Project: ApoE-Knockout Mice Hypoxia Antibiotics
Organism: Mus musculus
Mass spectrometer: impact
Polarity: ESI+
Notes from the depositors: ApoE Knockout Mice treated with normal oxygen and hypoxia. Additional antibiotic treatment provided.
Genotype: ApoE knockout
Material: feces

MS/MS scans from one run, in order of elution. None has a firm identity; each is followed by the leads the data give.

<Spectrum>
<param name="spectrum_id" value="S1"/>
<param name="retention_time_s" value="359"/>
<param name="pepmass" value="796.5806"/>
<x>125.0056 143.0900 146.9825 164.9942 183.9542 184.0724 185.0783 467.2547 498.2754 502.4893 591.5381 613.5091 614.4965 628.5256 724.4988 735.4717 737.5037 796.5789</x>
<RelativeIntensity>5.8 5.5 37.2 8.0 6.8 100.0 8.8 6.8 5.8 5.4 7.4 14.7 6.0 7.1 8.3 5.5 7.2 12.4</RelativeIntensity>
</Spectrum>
Best ion formula, uncertain: C45H83NO8P+.
Peaks: 146.9825 C4H4O4P+ | 164.9942 C4H6O5P+ | 184.0724 C5H15NO4P+ | 467.2547 C25H40O6P+ | 628.5256 C40H70NO4+ | 737.5037 C42H74O8P+ (loss of C3H9N) | 796.5789 precursor

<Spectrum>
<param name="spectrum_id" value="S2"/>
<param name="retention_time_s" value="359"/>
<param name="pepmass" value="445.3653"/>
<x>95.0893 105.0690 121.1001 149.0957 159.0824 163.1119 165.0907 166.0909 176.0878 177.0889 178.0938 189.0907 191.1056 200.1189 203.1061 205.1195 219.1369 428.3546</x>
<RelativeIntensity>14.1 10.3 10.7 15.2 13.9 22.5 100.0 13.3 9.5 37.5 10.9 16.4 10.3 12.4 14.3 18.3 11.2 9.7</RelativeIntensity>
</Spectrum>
Ion formula C29H49O3+; adduct and structure open. This scan alone may not settle the call.
Peaks: 105.0690 C8H9+ | 121.1001 C9H13+ | 149.0957 C10H13O+ | 163.1119 C11H15O+ | 165.0907 C10H13O2+ | 189.0907 C12H13O2+ | 191.1056 C12H15O2+ | 200.1189 C14H16O+• | 203.1061 C13H15O2+ | 219.1369 C14H19O2+

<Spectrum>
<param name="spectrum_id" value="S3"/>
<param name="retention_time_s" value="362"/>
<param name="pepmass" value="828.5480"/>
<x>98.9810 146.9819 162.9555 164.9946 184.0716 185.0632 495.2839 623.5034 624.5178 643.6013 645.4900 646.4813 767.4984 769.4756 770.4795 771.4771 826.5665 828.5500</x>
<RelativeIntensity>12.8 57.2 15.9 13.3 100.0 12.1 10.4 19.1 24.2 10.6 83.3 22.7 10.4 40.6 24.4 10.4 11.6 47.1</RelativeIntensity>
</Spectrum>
Best ion formula, uncertain: C46H80NNaO8P+.
Peaks: 146.9819 C2H5NaO4P+ | 643.6013 C43H79O3+ | 767.4984 C44H73NaO7P+ (loss of C2H7NO) | 769.4756 C43H71NaO8P+ (loss of C3H9N) | 770.4795 C43H72NaO8P+• | 828.5500 precursor

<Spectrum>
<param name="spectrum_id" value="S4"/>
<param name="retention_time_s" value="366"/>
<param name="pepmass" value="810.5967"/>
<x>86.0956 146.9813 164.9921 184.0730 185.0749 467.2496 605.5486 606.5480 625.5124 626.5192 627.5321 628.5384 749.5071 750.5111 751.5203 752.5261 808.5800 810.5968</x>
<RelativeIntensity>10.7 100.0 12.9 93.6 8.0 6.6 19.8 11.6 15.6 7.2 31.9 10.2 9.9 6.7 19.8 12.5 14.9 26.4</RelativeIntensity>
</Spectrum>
Ion formula C46H85NO8P+; adduct and structure open. This scan alone may not settle the call.
Peaks: 86.0956 C5H12N+ | 184.0730 C5H15NO4P+ | 605.5486 C39H73O4+ | 627.5321 C41H71O4+ | 751.5203 C43H76O8P+ (loss of C3H9N) | 810.5968 precursor

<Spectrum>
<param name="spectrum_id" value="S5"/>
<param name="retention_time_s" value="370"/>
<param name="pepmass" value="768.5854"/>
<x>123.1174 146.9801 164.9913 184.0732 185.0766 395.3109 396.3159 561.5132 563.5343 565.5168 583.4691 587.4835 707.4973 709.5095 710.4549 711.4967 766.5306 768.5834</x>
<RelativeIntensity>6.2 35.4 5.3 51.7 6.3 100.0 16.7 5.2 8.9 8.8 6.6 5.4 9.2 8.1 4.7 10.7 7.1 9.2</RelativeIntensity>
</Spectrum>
Best ion formula, uncertain: C44H83NO7P+. This scan alone may not settle the call.

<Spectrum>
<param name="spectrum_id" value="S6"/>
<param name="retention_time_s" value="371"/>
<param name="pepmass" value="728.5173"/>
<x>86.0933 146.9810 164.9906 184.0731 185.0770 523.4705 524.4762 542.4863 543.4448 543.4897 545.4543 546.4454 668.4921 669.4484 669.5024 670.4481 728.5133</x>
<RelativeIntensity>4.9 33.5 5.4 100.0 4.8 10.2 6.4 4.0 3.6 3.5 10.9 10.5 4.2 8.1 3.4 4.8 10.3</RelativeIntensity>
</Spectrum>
Best ion formula, uncertain: C38H76NNaO8P+.
Peaks: 146.9810 C2H5NaO4P+ | 164.9906 C2H7NaO5P+ | 523.4705 C33H63O4+ | 546.4454 C32H61NNaO4+ | 668.4921 C36H72NNaO6P+ (loss of C2H4O2) | 728.5133 precursor

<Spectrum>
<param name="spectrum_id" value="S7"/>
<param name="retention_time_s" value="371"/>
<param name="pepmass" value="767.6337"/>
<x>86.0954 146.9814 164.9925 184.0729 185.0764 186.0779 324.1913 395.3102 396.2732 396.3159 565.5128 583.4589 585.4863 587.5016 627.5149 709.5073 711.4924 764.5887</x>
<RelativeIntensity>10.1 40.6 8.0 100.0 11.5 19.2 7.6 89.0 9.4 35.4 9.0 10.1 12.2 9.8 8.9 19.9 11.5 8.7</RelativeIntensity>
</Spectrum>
Small ions: 86.0954 C5H12N+. No formula scored well. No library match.

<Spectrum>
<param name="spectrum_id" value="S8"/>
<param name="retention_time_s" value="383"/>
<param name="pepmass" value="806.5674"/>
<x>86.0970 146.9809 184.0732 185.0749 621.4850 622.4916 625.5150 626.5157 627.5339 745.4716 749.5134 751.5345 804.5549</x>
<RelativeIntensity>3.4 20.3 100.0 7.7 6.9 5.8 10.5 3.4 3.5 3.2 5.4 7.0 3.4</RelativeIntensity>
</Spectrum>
Ion C46H81NO8P+, likely [M+H]+ of C46H80NO8P; structure open.
Peaks: 184.0732 C5H15NO4P+

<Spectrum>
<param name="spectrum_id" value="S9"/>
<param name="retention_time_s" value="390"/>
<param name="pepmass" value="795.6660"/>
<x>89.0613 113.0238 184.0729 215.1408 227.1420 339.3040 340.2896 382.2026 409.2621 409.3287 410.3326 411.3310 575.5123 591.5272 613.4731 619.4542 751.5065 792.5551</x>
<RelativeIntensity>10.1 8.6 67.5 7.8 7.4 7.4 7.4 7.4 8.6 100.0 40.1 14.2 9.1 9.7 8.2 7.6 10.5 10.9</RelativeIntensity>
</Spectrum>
No formula scored well. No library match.

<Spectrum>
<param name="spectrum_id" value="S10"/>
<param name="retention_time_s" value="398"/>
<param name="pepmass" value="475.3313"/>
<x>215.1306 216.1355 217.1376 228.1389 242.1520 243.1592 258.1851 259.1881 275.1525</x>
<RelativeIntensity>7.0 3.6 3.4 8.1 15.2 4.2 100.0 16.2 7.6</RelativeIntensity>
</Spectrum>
Best ion formula, uncertain: C31H43N2O2+. This scan alone may not settle the call.
Peaks: 242.1520 C16H20NO+ | 258.1851 C17H24NO+ | 275.1525 C19H19N2+

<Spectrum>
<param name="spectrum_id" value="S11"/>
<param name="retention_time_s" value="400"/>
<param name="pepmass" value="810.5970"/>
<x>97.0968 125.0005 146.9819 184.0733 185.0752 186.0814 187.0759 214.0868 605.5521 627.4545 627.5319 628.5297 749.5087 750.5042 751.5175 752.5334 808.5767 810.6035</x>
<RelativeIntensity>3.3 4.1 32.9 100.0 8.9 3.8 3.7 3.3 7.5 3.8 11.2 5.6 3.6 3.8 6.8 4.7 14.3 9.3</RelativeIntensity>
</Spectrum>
Probably PC 38:4, C46H84NO8P, as [M+H]+.
Peaks: 184.0733 C5H15NO4P+ | 627.5319 C41H71O4+ | 628.5297 C40H70NO4+ | 810.6035 precursor

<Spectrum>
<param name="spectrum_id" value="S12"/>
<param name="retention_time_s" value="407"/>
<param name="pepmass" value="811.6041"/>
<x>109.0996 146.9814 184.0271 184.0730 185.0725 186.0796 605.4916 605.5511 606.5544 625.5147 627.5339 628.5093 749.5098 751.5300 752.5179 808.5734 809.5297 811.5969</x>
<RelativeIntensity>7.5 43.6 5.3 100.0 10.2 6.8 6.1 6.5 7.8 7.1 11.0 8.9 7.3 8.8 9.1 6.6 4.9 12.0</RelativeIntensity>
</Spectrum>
Probably PC 38:4, C46H84NO8P, as [M+H]+. The selected precursor is its M+1 isotope peak.

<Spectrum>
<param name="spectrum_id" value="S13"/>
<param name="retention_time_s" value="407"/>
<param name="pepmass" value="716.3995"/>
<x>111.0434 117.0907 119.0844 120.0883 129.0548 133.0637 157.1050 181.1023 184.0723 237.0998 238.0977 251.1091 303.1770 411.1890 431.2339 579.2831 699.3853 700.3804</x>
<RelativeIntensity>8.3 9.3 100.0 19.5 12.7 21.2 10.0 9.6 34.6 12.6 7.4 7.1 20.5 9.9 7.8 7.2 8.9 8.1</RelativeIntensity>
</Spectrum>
Small ions: 129.0548 C6H9O3+, 119.0844 C9H11+, 117.0907 C6H13O2+. No formula scored well. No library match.

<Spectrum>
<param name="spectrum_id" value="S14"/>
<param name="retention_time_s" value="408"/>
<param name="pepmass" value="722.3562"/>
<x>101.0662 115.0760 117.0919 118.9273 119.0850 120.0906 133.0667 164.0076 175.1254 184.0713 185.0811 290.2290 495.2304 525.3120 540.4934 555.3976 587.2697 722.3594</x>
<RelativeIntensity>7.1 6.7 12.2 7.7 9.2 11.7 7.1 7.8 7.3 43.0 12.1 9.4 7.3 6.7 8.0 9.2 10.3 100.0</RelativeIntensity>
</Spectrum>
Small ions: 119.0850 C9H11+. No formula scored well. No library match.

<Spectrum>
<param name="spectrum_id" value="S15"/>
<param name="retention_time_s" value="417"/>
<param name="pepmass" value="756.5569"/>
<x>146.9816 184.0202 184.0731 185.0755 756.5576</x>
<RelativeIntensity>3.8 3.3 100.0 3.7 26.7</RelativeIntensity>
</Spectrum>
Ion C42H79NO8P+, likely [M+H]+ of C42H78NO8P; structure open. This scan alone may not settle the call.
Peaks: 184.0731 C5H15NO4P+ | 756.5576 precursor

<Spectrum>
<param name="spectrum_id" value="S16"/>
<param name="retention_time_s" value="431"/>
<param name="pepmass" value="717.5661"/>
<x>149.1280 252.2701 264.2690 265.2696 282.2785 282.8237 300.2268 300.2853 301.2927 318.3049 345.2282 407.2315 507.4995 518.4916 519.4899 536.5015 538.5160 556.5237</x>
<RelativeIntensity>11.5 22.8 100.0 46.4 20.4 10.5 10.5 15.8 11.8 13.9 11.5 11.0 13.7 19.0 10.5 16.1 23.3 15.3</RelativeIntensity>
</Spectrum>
Best ion formula, uncertain: C40H78NO9+. The selected precursor is its M+1 isotope peak.

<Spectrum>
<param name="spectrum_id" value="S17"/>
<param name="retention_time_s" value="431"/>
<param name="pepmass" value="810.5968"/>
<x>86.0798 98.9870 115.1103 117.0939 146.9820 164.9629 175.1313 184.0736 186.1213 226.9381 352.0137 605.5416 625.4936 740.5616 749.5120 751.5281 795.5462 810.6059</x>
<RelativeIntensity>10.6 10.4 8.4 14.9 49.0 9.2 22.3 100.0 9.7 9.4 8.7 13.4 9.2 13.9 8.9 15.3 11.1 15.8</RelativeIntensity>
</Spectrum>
Probably PC 38:4, C46H84NO8P, as [M+H]+.
Peaks: 115.1103 C7H15O+ | 175.1313 C9H19O3+ | 184.0736 C5H15NO4P+ | 625.4936 C37H70O5P+ | 751.5281 C43H76O8P+ (loss of C3H9N) | 810.6059 precursor

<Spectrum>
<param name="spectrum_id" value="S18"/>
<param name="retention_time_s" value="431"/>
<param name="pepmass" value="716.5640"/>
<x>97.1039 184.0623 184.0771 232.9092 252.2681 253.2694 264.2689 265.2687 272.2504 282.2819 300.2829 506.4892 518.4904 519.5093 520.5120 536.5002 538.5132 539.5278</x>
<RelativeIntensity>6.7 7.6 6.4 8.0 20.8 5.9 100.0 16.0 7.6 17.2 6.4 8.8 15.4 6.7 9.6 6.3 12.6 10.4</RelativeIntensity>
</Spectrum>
Ion C40H78NO9+, likely [M+H]+ of C40H77NO9; structure open. Class: Sphingolipids.
Peaks: 252.2681 C17H34N+ | 264.2689 C18H34N+ | 506.4892 C33H64NO2+ | 518.4904 C34H64NO2+ | 519.5093 C35H67O2+ | 536.5002 C34H66NO3+ | 538.5132 C34H68NO3+

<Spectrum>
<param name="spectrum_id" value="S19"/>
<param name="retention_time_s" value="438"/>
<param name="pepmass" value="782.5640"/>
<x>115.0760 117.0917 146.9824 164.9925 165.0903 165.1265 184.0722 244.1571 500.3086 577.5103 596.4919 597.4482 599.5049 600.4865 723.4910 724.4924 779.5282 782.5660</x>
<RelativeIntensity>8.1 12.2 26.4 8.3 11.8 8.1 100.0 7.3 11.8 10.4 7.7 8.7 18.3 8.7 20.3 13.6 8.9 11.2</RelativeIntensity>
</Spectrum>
Best ion formula, uncertain: C42H82NNaO8P+. Class: Glycerophospholipids.
Peaks: 164.9925 C2H7NaO5P+ | 165.0903 C10H13O2+ | 165.1265 C11H17O+ | 597.4482 C31H66O8P+ | 723.4910 C39H73NaO8P+ (loss of C3H9N) | 782.5660 precursor

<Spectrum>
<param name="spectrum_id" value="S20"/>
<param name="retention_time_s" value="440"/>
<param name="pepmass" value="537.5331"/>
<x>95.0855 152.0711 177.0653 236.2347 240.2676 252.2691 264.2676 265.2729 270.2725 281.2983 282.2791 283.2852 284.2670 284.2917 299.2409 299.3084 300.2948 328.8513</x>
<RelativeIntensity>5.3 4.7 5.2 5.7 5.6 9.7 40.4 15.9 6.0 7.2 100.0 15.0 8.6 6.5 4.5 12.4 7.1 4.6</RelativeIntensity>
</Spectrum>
Best ion formula, uncertain: C34H69N2O2+.
Ranked candidates for C34H68N2O2 [M+H]+: N-[2-(hexadecanoylamino)ethyl]hexadecanamide, CCCCCCCCCCCCCCCC(=O)NCCNC(=O)CCCCCCCCCCCCCCC: 33% | N-(2-aminoethyl)-N-hexadecanoylhexadecanamide, CCCCCCCCCCCCCCCC(=O)N(CCN)C(=O)CCCCCCCCCCCCCCC: 4% | something else: 63%
Peaks: 95.0855 C7H11+ | 236.2347 C16H30N+ | 240.2676 C16H34N+ | 264.2676 C18H34N+ | 282.2791 C18H36NO+ | 284.2917 C18H38NO+

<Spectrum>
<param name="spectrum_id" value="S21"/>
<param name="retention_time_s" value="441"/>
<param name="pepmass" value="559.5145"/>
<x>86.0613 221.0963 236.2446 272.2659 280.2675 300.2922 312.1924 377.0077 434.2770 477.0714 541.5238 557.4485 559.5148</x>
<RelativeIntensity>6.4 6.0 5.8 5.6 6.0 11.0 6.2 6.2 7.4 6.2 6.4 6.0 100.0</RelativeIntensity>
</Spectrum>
Best ion formula, uncertain: C34H68N2NaO2+. This ion alone may not settle the call.

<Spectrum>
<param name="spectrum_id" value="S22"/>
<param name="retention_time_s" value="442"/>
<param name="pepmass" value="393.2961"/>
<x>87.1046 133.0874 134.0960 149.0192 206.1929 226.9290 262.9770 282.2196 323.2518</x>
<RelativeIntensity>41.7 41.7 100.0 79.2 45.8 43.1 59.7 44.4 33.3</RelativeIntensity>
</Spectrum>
Ion formula C22H42NaO4+; adduct and structure open. This scan alone may not settle the call. Much of the strong signal is not assigned to this ion.

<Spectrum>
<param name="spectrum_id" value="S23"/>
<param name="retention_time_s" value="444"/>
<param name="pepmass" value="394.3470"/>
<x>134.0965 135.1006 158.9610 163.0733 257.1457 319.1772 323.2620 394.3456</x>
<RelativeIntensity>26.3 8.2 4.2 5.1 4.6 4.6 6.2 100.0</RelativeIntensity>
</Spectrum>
Ion formula C28H44N+; adduct and structure open. This scan alone may not settle the call.

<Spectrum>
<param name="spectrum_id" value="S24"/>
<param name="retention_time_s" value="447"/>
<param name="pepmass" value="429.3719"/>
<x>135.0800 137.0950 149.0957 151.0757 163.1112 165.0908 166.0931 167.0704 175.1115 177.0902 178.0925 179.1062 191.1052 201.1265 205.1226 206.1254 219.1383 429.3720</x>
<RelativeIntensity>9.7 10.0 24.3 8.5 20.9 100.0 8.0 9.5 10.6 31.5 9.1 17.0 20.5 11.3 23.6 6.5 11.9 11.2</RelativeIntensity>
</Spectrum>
Best ion formula, uncertain: C29H49O2+.
Ranked candidates: Cc1c(C)c2c(c(C)c1O)C=CC(C)(CCCC(C)CCCC(C)CCCC(C)C)O2 as [M+H]+: 30% | Tocopherylquinone, CC1=C(C)C(=O)C(CCC(C)(O)CCCC(C)CCCC(C)CCCC(C)C)=C(C)C1=O as [M+H-H2O]+: 7% | something else: 63%
Peaks: 135.0800 C9H11O+ | 137.0950 C9H13O+ | 149.0957 C10H13O+ | 163.1112 C11H15O+ | 165.0908 C10H13O2+ | 175.1115 C12H15O+ | 177.0902 C11H13O2+ | 179.1062 C11H15O2+ | 191.1052 C12H15O2+ | 201.1265 C14H17O+ | 205.1226 C13H17O2+ | 219.1383 C14H19O2+ | 429.3720 precursor

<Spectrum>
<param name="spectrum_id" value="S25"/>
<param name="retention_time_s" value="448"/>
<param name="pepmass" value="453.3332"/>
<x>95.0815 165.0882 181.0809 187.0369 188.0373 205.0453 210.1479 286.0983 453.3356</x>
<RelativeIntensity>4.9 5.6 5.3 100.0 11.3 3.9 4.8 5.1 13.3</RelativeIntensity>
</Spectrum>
Best ion formula, uncertain: C28H46NaO3+.
